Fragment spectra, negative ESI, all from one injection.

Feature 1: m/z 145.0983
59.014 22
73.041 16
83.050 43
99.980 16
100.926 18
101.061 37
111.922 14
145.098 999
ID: Likely formula C6H14N2O2 ([M-H]-, ion C6H13N2O2-). Observed at 534 s. Collision energy 77.

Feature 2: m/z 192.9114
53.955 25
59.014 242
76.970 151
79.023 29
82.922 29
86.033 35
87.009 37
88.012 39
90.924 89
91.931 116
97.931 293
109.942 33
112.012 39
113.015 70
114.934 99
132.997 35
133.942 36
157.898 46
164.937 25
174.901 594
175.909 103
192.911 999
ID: Reads as inorganic or metal-containing ion. Observed at 543 s. Collision energy 77.

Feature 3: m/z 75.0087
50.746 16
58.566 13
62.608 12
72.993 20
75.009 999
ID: The ion is C2H3O3-. This scan alone may not settle the call. Observed at 532 s. Collision energy 77.

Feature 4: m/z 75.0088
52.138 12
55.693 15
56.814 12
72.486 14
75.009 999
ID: The ion is C2H3O3-. This scan alone may not settle the call. Observed at 547 s. Collision energy 77.

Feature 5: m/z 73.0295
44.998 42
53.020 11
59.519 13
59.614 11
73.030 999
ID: Neutral losses: C2H4 to 44.998. The ion is C3H5O2-. This scan alone may not settle the call. Observed at 532 s. Collision energy 77.
Ranked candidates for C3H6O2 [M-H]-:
  propionate, CCC(=O)O (0.26)
  something else (0.74)

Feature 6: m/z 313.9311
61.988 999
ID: Reads as inorganic or metal-containing ion. Observed at 544 s. Collision energy 77.

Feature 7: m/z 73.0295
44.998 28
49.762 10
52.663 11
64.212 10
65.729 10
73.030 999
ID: Neutral losses: C2H4 to 44.998. The ion is C3H5O2-. This scan alone may not settle the call. Observed at 537 s. Collision energy 77.

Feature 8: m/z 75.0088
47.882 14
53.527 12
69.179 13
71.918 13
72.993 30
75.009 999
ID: The ion is C2H3O3-. This scan alone may not settle the call. Observed at 542 s. Collision energy 77.

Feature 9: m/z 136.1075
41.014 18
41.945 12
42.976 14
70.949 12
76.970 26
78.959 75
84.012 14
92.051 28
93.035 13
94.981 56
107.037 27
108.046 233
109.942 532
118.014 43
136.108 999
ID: Not annotated. Observed at 545 s. Collision energy 77.

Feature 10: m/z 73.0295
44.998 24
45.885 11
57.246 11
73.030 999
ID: Neutral losses: C2H4 to 44.998. The ion is C3H5O2-. This scan alone may not settle the call. Observed at 542 s. Collision energy 77.
Ranked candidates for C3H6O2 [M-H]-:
  propionate, CCC(=O)O (0.09)
  Hydroxyacetone, CC(=O)CO (0.05)
  Methyl acetate, COC(C)=O (0.03)
  something else (0.83)

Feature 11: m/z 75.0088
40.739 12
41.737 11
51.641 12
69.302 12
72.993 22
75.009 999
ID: The ion is C2H3O3-. This scan alone may not settle the call. Observed at 537 s. Collision energy 77.

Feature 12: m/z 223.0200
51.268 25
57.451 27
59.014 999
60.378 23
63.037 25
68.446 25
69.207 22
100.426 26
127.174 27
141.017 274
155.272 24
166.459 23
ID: Likely salt cluster ion: C6H9O6Na2-. This scan alone may not settle the call. Observed at 548 s. Collision energy 77.

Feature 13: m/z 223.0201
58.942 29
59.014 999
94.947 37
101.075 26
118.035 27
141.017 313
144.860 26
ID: Likely salt cluster ion: C6H9O6Na2-. Observed at 533 s. Collision energy 77.

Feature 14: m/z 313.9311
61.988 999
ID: Reads as inorganic or metal-containing ion. Observed at 534 s. Collision energy 77.

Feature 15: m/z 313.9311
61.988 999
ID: Reads as inorganic or metal-containing ion. Observed at 539 s. Collision energy 77.

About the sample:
Organism: Mus musculus
Mass spectrometer: Thermo orbitrap exploris 240
Study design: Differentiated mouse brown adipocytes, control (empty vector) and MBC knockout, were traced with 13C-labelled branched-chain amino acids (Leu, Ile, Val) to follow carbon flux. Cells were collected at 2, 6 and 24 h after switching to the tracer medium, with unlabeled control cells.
Time: 6 h
Genotype: MBC knockout
Material: differentiated brown adipocytes
Treatment: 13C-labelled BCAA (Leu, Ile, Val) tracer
This injection: Cell
Project: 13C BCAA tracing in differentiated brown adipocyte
